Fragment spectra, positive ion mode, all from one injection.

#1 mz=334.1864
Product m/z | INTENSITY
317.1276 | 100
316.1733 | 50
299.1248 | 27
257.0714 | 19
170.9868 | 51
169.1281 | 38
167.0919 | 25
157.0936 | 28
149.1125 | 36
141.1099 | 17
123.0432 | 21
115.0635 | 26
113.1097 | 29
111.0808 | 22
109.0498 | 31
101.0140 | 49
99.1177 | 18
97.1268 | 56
Small ions: 167.0919 C6H15O5+, 111.0808 C7H11O+, 109.0498 C3H9O4+. No confident formula. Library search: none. RT 0.1 min.

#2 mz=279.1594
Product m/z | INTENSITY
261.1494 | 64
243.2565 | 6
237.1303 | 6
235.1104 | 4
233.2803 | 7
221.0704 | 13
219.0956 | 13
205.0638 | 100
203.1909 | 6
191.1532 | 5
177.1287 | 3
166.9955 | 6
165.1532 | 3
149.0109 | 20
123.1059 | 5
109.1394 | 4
Tentative composition C16H23O4+. Some main peaks are unassigned, so the spectrum may be mixed. RT 0.1 min.

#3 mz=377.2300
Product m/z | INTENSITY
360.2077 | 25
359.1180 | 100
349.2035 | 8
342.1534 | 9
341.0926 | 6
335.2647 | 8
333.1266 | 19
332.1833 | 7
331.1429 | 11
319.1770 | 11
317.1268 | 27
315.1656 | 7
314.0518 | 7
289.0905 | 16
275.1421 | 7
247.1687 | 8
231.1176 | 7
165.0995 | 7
Tentative composition C20H34NaO5+. This scan alone may not settle the call. Some main peaks are unassigned, so the spectrum may be mixed. RT 0.2 min.

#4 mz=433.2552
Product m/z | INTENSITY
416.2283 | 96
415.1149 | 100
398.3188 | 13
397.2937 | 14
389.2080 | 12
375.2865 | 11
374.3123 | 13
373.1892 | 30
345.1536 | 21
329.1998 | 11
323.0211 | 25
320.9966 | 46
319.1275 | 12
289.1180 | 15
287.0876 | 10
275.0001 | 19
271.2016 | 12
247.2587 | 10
Losses from the precursor: NH3 to 416.2283, C6H10O5 to 271.2016. No confident formula. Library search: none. RT 0.6 min.

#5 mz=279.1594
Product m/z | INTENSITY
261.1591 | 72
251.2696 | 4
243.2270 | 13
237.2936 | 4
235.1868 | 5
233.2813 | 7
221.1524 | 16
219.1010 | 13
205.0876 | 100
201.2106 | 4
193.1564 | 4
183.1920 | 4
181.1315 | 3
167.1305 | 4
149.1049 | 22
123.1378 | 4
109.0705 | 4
Tentative composition C16H23O4+. RT 0.8 min.

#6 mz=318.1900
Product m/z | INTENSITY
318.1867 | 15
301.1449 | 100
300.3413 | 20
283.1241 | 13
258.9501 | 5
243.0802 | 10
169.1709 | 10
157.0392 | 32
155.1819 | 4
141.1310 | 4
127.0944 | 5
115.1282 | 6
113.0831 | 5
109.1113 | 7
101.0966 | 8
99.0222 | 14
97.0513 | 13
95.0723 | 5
Small ions: 169.1709 C10H21N2+, 101.0966 C6H13O+, 97.0513 C3H5N4+. No confident formula. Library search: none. RT 1.1 min.

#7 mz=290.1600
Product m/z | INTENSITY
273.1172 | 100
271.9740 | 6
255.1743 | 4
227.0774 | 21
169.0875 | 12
The ion is C13H24NO6+. This scan alone may not settle the call. Some main peaks are unassigned, so the spectrum may be mixed. RT 1.5 min.

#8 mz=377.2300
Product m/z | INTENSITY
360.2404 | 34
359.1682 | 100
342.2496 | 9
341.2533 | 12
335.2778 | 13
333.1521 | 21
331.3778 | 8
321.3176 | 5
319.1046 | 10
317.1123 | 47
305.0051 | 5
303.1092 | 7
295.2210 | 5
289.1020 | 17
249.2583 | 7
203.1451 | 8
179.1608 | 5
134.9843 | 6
Tentative composition C20H34NaO5+. This scan alone may not settle the call. Some main peaks are unassigned, so the spectrum may be mixed. RT 1.6 min.

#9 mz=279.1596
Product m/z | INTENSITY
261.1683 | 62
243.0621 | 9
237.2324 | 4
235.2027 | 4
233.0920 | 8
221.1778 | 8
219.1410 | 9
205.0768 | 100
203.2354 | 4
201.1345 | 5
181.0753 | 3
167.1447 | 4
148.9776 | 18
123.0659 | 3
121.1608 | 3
The ion is C16H23O4+. This scan alone may not settle the call. Some main peaks are unassigned, so the spectrum may be mixed. RT 1.6 min.

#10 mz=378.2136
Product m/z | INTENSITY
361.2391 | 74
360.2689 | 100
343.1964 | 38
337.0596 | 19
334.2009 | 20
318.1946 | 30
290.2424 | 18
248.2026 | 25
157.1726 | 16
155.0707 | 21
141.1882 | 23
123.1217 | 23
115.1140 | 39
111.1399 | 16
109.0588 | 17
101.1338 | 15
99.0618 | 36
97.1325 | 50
Tentative composition C18H28N5O4+. This scan alone may not settle the call. Some main peaks are unassigned, so the spectrum may be mixed. RT 1.7 min.

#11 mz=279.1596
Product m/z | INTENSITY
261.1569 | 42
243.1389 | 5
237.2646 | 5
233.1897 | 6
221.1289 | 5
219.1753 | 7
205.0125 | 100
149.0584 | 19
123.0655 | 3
The ion is C16H23O4+. This scan alone may not settle the call. Some main peaks are unassigned, so the spectrum may be mixed. RT 2.0 min.

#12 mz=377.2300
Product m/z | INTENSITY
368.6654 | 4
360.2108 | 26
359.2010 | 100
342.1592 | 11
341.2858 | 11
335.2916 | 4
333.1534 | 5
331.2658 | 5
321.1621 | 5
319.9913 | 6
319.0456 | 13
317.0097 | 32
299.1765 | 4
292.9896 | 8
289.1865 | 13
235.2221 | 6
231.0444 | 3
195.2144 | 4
Tentative composition C20H34NaO5+. This scan alone may not settle the call. Some main peaks are unassigned, so the spectrum may be mixed. RT 2.0 min.

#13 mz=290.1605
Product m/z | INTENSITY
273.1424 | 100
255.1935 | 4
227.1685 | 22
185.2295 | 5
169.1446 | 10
The ion is C13H24NO6+. This scan alone may not settle the call. Some main peaks are unassigned, so the spectrum may be mixed. RT 2.1 min.

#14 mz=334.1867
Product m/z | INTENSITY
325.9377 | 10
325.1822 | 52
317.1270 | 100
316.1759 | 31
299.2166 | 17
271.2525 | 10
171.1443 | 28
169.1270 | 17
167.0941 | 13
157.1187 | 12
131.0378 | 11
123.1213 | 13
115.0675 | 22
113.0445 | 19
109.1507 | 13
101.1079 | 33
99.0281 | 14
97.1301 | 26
The ion is C15H28NO7+. This scan alone may not settle the call. Some main peaks are unassigned, so the spectrum may be mixed. RT 2.1 min.

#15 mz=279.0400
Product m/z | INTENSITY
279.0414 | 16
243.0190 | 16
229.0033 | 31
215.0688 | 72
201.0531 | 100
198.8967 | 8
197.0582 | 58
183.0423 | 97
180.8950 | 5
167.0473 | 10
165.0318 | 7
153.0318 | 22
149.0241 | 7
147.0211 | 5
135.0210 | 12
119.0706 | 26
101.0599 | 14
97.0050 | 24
Losses from the precursor: 2 H2O to 243.0190. Tentative formulas, best first: C6H17O8P2+ 0.54. The first would be C6H16O8P2 as [M+H]+. Under C6H17O8P2+: fragment formulas: 243.0190 C6H13O6P2+, 229.0033 C5H11O6P2+, 197.0582 C6H14O5P+, 183.0423 C5H12O5P+, 167.0473 C5H12O4P+, 165.0318 C5H10O4P+, 153.0318 C4H10O4P+, 147.0211 C5H8O3P+, 135.0210 C4H8O3P+, 119.0706 C5H11O3+, 101.0599 C5H9O2+, 97.0050 CH6O3P+. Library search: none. RT 2.2 min.

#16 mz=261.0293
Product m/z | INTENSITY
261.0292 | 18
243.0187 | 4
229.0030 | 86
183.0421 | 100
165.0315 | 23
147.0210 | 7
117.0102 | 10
Reads as metal adduct ion. (p = 0.72). RT 2.3 min.

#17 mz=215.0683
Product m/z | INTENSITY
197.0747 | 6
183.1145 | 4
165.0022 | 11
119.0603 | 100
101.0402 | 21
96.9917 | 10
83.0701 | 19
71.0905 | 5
Tentative composition C11H12NaO3+. This scan alone may not settle the call. Some main peaks are unassigned, so the spectrum may be mixed. RT 2.4 min.

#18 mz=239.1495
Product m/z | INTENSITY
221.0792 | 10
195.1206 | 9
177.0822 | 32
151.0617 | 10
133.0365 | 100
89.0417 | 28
The ion is C10H23O6+. This scan alone may not settle the call. Some main peaks are unassigned, so the spectrum may be mixed. RT 2.4 min.

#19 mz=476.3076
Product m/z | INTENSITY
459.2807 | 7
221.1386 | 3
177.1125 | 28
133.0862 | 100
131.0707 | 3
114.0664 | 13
Likely decaethylene glycol, OCCOCCOCCOCCOCCOCCOCCOCCOCCOCCO (C20H42O11, [M+NH4]+). Class: Organooxygen compounds. (p = 0.86). RT 2.4 min.
Structure candidates for C20H42O11 [M+NH4]+, most likely first: decaethylene glycol, OCCOCCOCCOCCOCCOCCOCCOCCOCCOCCO 86%; other 14%
Peak formulas, by exact mass: 133.0862 C6H13O3+ (*CCOCCOCCO); 177.1125 C8H17O4+ (*CCOCCOCCOCCO); 459.2807 C20H43O11+ (NH3 lost)

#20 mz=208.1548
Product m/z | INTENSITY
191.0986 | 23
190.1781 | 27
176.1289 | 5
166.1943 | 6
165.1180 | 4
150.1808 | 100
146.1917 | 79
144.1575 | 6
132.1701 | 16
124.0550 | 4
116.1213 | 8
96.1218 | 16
The ion is C9H22NO4+. This scan alone may not settle the call. RT 2.4 min.

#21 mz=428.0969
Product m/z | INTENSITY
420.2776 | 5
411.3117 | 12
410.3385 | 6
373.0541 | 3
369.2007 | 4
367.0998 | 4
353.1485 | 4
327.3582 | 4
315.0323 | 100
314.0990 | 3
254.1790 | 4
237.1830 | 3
Tentative composition C21H23BrN3O2+. This scan alone may not settle the call. Some main peaks are unassigned, so the spectrum may be mixed. RT 2.5 min.

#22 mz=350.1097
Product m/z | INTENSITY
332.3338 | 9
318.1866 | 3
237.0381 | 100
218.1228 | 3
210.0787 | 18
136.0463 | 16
No confident formula. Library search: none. RT 2.6 min.

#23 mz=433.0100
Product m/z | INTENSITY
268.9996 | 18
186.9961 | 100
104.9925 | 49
Probably not a sample metabolite as such: salt cluster ion, C10H15O10Na6+. (p = 0.87). RT 2.6 min.

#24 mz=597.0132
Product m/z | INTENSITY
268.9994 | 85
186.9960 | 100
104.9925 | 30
Probably not a sample metabolite as such: salt cluster ion, C14H21O14Na8+. (p = 0.94). RT 2.6 min.

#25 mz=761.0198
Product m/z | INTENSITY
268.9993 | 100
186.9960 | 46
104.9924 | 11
Probably not a sample metabolite as such: salt cluster ion, C18H27O18Na10+. (p = 0.85). RT 2.7 min.

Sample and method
Organism: Homo sapiens
Mass spectrometer: LTQ Velos ETD
Material: cerebrospinal fluid
Method: LC-MS/MS lipidomics, positive mode
Clinical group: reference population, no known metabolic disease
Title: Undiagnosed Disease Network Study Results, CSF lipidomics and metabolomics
